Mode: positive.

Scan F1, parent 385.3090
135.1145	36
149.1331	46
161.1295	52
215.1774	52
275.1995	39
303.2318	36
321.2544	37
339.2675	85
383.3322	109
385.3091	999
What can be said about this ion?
Ion formula C26H41O2+; adduct and structure open. Observed at 8.3 min.
Annotated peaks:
- 215.1774 C16H23+
- 275.1995 C18H27O2+
- 303.2318 C20H31O2+ (C6H10 lost)
- 321.2544 C24H33+ (C2H8O2 lost)
- 339.2675 C24H35O+ (C2H6O lost)
- 385.3091 C26H41O2+ precursor

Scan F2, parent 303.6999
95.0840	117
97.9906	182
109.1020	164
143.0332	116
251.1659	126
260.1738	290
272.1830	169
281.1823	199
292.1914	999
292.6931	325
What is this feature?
No confident match or formula. Observed at 8.1 min.

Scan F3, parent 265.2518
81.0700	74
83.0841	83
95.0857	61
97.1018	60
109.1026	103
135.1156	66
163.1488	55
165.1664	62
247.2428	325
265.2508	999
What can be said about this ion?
Ion formula C18H33O+; adduct and structure open. This scan alone may not settle the call. Observed at 8.2 min.

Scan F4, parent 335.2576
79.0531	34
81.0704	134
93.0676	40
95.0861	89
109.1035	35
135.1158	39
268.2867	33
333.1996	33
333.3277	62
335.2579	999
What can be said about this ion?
Ion formula C21H35O3+; adduct and structure open. Observed at 8.2 min.

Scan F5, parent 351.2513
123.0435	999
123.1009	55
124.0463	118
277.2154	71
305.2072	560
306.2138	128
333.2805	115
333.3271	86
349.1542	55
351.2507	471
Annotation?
Ion C21H35O4+, likely [M+H]+ of C21H34O4; structure open. Observed at 8.1 min.
Annotated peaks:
- 123.0435 C7H7O2+
- 277.2154 C18H29O2+ (C3H6O2 lost)
- 351.2507 C21H35O4+ precursor

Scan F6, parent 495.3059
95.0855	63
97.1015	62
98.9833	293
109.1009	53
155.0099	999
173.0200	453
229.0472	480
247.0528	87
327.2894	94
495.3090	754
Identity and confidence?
Ion C24H48O8P+, likely [M+H]+ of C24H47O8P; structure open. Observed at 8.1 min.
Annotated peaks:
- 95.0855 C7H11+
- 97.1015 C7H13+
- 98.9833 H4O4P+
- 109.1009 C8H13+
- 155.0099 C3H8O5P+
- 173.0200 C3H10O6P+
- 327.2894 C20H39O3+
- 495.3090 C24H48O8P+ precursor

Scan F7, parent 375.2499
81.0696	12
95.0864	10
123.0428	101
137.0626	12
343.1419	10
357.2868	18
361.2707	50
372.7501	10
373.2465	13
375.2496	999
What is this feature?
Tentatively the lipid MG 18:3 (C21H36O4, [M+Na]+). Another ion of the same compound would help confirm this. Observed at 8.1 min.
Annotated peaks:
- 81.0696 C6H9+
- 123.0428 C7H7O2+
- 375.2496 C21H36NaO4+ precursor

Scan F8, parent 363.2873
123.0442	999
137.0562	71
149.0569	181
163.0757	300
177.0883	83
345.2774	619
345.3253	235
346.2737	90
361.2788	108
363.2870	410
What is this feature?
Ion C23H39O3+, likely [M+H]+ of C23H38O3; structure open. Observed at 8.1 min.
Annotated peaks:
- 123.0442 C7H7O2+
- 345.2774 C23H37O2+ (H2O lost)
- 363.2870 C23H39O3+ precursor
Possible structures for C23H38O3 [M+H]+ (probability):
- 2-[(Z,2R)-2-hydroxyheptadec-8-enyl]benzene-1,4-diol, CCCCCCCCC=CCCCCCC(O)Cc1cc(O)ccc1O (0.11)
- Hansfordiol E, CC(O)CCCCCCC=CCCCCCCCc1cc(O)cc(O)c1 (0.07)
- 5-[(E)-10-hydroxyheptadec-12-enyl]benzene-1,3-diol, CCCCC=CCC(O)CCCCCCCCCc1cc(O)cc(O)c1 (0.05)
- Hansfordiol G, CCC(O)CCCCCC=CCCCCCCCc1cc(O)cc(O)c1 (0.04)
- OCCCCCCCCC=CCCCCCCCc1cc(O)cc(O)c1 (in silico) (0.03)
- not listed (0.70)

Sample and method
Sample origin: Mus musculus
Mass spectrometer: Bruker impact HD (Q-TOF)
Preparation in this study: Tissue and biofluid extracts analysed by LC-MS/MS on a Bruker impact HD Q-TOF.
This injection: time: embryonic day 17.5; treatment: poly(I:C) (maternal immune stimulation); material: feces
Data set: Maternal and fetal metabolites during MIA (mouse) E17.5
